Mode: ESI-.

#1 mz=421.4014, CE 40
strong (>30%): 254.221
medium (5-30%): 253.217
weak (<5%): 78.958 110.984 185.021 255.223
Tentative composition C28H53O2-. A better scan would help confirm this. Much of the strong signal is not assigned to this ion. The spectrum may be mixed. Observed at 550 s.

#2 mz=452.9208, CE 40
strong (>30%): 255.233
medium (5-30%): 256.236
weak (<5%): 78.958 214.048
Reads as inorganic or metal-containing ion. A better scan would help confirm this. The spectrum may be mixed. Observed at 550 s.

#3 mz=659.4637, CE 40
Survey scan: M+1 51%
strong (>30%): 253.217 [C16H29O2-] 255.233 [C16H31O2-]
medium (5-30%): 78.958 [O3P-] 659.465 [precursor]
weak (<5%): 110.984 [CH4O4P-] 167.011 253.186 254.222 376.237 423.255
C36H68O8P-; most likely C36H69O8P as [M-H]-. No structure assigned. Class: Glycerophospholipids. Observed at 552 s.
Chance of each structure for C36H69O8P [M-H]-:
  CCCCC=CCCCCCCCCCC(=O)OC(COC(=O)CCCCCCCCCCCCCCC)COP(=O)(O)OC: 29%
  something else: 71%

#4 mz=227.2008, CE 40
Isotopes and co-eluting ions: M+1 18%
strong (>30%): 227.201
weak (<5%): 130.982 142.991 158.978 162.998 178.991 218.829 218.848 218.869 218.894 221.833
Tentative composition C14H27O2-. A better scan would help confirm this. Observed at 552 s.

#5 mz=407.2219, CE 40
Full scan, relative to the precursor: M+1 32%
strong (>30%): 78.958 [O3P-] 152.995 [C3H6O5P-]
medium (5-30%): 96.968 [H2O4P-] 407.220 [precursor]
weak (<5%): 171.005 218.976 253.216
A weak lead: LPA 16:1, C19H37O7P, [M-H]-. Observed at 555 s.

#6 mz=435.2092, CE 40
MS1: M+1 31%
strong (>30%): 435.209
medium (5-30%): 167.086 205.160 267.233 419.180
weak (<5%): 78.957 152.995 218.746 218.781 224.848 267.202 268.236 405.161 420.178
Candidate ion formulas, none certain: C17H31N4O9- (score 0.17, explains 71%). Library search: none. Observed at 551 s.

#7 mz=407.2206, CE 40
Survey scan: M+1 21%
strong (>30%): 78.958 [O3P-] 152.995 [C3H6O5P-]
medium (5-30%): 96.968 [H2O4P-] 407.220 [precursor]
weak (<5%): 253.217
A weak lead: LPA 16:1, C19H37O7P, [M-H]-. Observed at 554 s.

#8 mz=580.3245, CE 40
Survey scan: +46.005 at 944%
strong (>30%): 78.958 [O3P-] 152.995 [C3H6O5P-] 217.853 267.233 [C17H31O2-] 580.320 [precursor]
medium (5-30%): 217.819 218.836 218.856 218.877 407.220 [C19H36O7P-] 421.237 [C20H38O7P-] 422.240 464.279 [C22H43NO7P-] 562.898
Tentative composition C27H51NO10P-. Observed at 551 s.

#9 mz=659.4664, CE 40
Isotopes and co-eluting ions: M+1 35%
strong (>30%): 253.217 [C16H29O2-] 255.233 [C16H31O2-]
medium (5-30%): 78.958 [O3P-] 110.984 [CH4O4P-] 659.467 [precursor]
weak (<5%): 111.850 172.057 408.120 423.253 [C20H40O7P-] 650.014
C36H68O8P-; most likely C36H69O8P as [M-H]-. No structure assigned. Class: Glycerophospholipids. Observed at 559 s.
Chance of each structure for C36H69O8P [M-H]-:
  CCCCC=CCCCCCCCCCC(=O)OC(COC(=O)CCCCCCCCCCCCCCC)COP(=O)(O)OC: 29%
  something else: 71%

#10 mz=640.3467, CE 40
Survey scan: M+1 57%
strong (>30%): 281.248 [C18H33O2-] 478.292 [C23H45NO7P-] 640.343 [precursor]
medium (5-30%): 60.921 78.958 [O3P-] 122.000 [C2H5NO3P-] 126.908 152.994 [C3H6O5P-] 196.037 [C5H11NO5P-] 202.150 298.865 518.522 563.492
Tentative composition C29H55NO12P-. This ion alone may not settle the call. Observed at 552 s.

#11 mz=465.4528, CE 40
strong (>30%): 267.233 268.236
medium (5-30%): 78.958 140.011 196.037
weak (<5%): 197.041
Candidate ion formulas, none certain: C28H57N4O- (score 0.44, explains 63%). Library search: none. Observed at 556 s.

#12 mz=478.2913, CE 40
strong (>30%): 78.958 [O3P-] 253.217 [C16H29O2-] 267.233 [C17H31O2-]
medium (5-30%): 152.995 [C3H6O5P-] 210.053 [C6H13NO5P-]
weak (<5%): 96.968 224.032 254.220 268.236 281.248 421.236
C23H45NO7P-; most likely C23H46NO7P as [M-H]-. No structure assigned. Class: Glycerophospholipids. The spectrum may be mixed. Observed at 551 s.
Chance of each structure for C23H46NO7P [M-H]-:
  CCCCCCCC=CCCCCCCCC(=O)OCC(O)COP(=O)(O)OCCNC (in silico): 13%
  CCCCCCC1CC1CCCCCCCC(=O)OCC(O)COP(=O)(O)OCCNC (in silico): 3%
  something else: 84%

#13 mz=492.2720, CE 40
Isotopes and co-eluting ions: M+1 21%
strong (>30%): 152.995 [C3H6O5P-] 253.217 [C16H29O2-] 265.217 [C17H29O2-] 492.272 [precursor]
medium (5-30%): 78.958 [O3P-] 227.200 [C14H27O2-] 254.219 255.223 267.233 [C17H31O2-] 424.245 [C19H39NO7P-]
weak (<5%): 97.960 238.048 256.225 295.263
Probably PE 18:1, C23H44NO8P, as [M-H]-. Observed at 549 s.

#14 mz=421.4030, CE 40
strong (>30%): 253.218 [C16H29O2-]
medium (5-30%): 254.221
weak (<5%): 78.958 110.984 185.021
C28H53O2-; most likely C28H54O2 as [M-H]-. No structure assigned. Class: Fatty Acyls. A better scan would help confirm this. The spectrum may be mixed. Observed at 548 s.
Chance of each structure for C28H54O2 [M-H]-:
  dodecyl hexadec-11-enoate, CCCCC=CCCCCCCCCCC(=O)OCCCCCCCCCCCC: 26%
  something else: 74%

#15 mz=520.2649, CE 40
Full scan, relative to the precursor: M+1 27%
strong (>30%): 255.233 [C16H31O2-] 452.278
medium (5-30%): 78.958 [O3P-]
weak (<5%): 218.136 267.233 520.261 [precursor]
Probably LPE 16:0, C21H44NO7P, as [M-H+HCOONa]-. This ion alone may not settle the call. Observed at 547 s.

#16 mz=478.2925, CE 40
strong (>30%): 253.217 [C16H29O2-] 267.233 [C17H31O2-]
medium (5-30%): 78.958 [O3P-] 152.995 [C3H6O5P-]
weak (<5%): 224.033 254.221 268.237 281.249
Probably LPE 18:1, C23H46NO7P, as [M-H]-. A better scan would help confirm this. The spectrum may be mixed. Observed at 549 s.

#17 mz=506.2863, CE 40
strong (>30%): 267.233 [C17H31O2-] 506.288 [precursor]
medium (5-30%): 78.958 [O3P-] 152.995 [C3H6O5P-] 218.216
weak (<5%): 96.968 238.048 268.235 279.232
C24H45NO8P-; most likely C24H46NO8P as [M-H]-. No structure assigned. Class: Glycerophospholipids. Observed at 554 s.
Chance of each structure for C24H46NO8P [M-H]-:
  CCCCCCCC=CCCCCCCCC(=O)OCC(O)COP(=O)(O)OCCNC(C)=O: 30%
  CCCCCCCC=CCCCCCCCC(=O)NCCOP(=O)(O)OCC(O)COC(C)=O: 3%
  something else: 67%

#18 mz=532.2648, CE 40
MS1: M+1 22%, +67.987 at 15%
strong (>30%): 267.233 [C17H31O2-] 464.278
medium (5-30%): 78.958 [O3P-] 196.037 [C5H11NO5P-]
weak (<5%): 140.010 [C2H7NO4P-] 268.235 465.281 532.267 [precursor]
Tentative composition C25H43NO9P-. This ion alone may not settle the call. Observed at 555 s.

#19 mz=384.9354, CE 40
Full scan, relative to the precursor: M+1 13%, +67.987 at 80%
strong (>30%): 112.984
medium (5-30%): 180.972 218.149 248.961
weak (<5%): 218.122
Reads as salt cluster ion (C6O6F9Na2-). Observed at 549 s.

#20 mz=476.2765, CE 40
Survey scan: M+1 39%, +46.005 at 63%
strong (>30%): 78.958 [O3P-] 152.995 [C3H6O5P-] 476.278 [precursor]
medium (5-30%): 52.920 96.968 [H2O4P-] 120.933 171.006 [C3H8O6P-] 185.893 218.850 218.870 218.891 267.233 [C17H31O2-] 279.233 [C18H31O2-] 295.366
Likely GP-NAE 18:2, CCCCCC=CCC=CCCCCCCCC(=O)NCCOP(=O)(O)OCC(O)CO or a close isomer (C23H44NO7P, [M-H]-). Class: Glycerophospholipids. Observed at 552 s.
Chance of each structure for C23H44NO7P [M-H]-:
  GP-NAE 18:2, CCCCCC=CCC=CCCCCCCCC(=O)NCCOP(=O)(O)OCC(O)CO: 72%
  something else: 28%

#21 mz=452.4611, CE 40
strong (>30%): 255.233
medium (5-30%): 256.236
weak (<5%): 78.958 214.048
Candidate ion formulas, none certain: C28H58N3O- (score 0.08, explains 65%). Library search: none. The spectrum may be mixed. Observed at 550 s.

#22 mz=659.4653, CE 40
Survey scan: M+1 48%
strong (>30%): 253.217 [C16H29O2-] 255.233 [C16H31O2-]
medium (5-30%): 78.958 [O3P-] 110.984 [CH4O4P-] 659.466 [precursor]
weak (<5%): 167.010 224.850 253.186 254.219 256.236 423.254 [C20H40O7P-]
C36H68O8P-; most likely C36H69O8P as [M-H]-. No structure assigned. Class: Glycerophospholipids. Observed at 548 s.
Chance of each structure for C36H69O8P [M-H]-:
  CCCCC=CCCCCCCCCCC(=O)OC(COC(=O)CCCCCCCCCCCCCCC)COP(=O)(O)OC: 29%
  something else: 71%

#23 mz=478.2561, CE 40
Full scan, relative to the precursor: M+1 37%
strong (>30%): 253.217 [C16H29O2-] 267.233 [C17H31O2-] 478.251 [precursor]
medium (5-30%): 78.958 [O3P-] 152.995 [C3H6O5P-] 217.745
weak (<5%): 224.033 254.221 268.237
C22H41NO8P-; most likely C22H42NO8P as [M-H]-. No structure assigned. Observed at 549 s.
Chance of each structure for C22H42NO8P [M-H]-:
  CCCCCCC=CCCCCCCCC(=O)OCCCOP(=O)(O)OCC(N)C(=O)O: 9%
  CCCCCCC=CCCCCCCCC(=O)OCC(O)COP(=O)(O)OCCNC=O (in silico): 5%
  CCCCCC=CCCCCCCCC(=O)NCCOP(=O)(O)OCC(O)COC(C)=O: 4%
  CCCCC=CCCCCCCCC(=O)NCCOP(=O)(O)OCC(O)COC(=O)CC: 4%
  CCCC=CCCCCCCCC(=O)NCCOP(=O)(O)OCC(O)COC(=O)CCC: 3%
  something else: 75%

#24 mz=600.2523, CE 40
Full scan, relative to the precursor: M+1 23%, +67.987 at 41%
strong (>30%): 267.233 [C17H31O2-] 464.278
medium (5-30%): 78.958 [O3P-] 140.010 196.037 218.010 268.236 532.263
weak (<5%): 85.895 95.029 112.984 152.995 228.205 486.259
C26H44NNaO11P-; most likely C26H46NO11P as [M+Na-2H]-. No structure assigned. Class: Glycerophospholipids. This ion alone may not settle the call. Observed at 550 s.

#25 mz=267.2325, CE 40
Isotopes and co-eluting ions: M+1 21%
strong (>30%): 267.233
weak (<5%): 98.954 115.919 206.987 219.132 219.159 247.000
Ion formula C17H31O2-; adduct and structure open. Possibly formed in the source. Observed at 548 s.

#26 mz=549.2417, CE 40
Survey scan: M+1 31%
strong (>30%): 217.913 253.217 [C16H29O2-] 267.233 [C17H31O2-] 481.258
medium (5-30%): 61.987 78.958 [O3P-] 115.919 130.943 152.995 217.941 434.939 464.279 481.187 482.260
Tentative composition C23H41F3O9P-. Class: Glycerophospholipids. This ion alone may not settle the call. Observed at 550 s.

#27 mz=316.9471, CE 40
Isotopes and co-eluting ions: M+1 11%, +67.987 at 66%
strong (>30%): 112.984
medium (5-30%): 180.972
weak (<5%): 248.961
Reads as salt cluster ion (C5HO6F6Na2-). Observed at 559 s.

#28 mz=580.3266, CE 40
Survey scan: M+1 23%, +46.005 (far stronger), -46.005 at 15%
strong (>30%): 267.233 [C17H31O2-] 580.327 [precursor]
medium (5-30%): 78.958 [O3P-] 152.995 [C3H6O5P-] 196.037 [C5H11NO5P-] 217.843 218.847 218.868 268.236 464.279 [C22H43NO7P-]
weak (<5%): 140.011 217.812 217.877 407.224
Tentative composition C27H51NO10P-. Observed at 548 s.

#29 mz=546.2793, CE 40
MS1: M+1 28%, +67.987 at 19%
strong (>30%): 267.233 [C17H31O2-] 281.248 [C18H33O2-] 478.294
medium (5-30%): 78.958 [O3P-] 152.995 253.217 [C16H29O2-] 546.280 [precursor]
weak (<5%): 210.053 214.048 218.019 223.762 267.265 478.372 479.300
A weak lead: LPE 18:1, C23H46NO7P, [M-H+HCOONa]-. This ion alone may not settle the call. Observed at 559 s.

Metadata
Species: Edwardsiella tarda
Acquired on: Agilent 6470A
Sample metadata: treatment: exogenous L-arginine; time: 5 h; strain: ATCC 15947; medium: M9 minimal medium; material: Bacterial cells; sample source: Wild-type
Title: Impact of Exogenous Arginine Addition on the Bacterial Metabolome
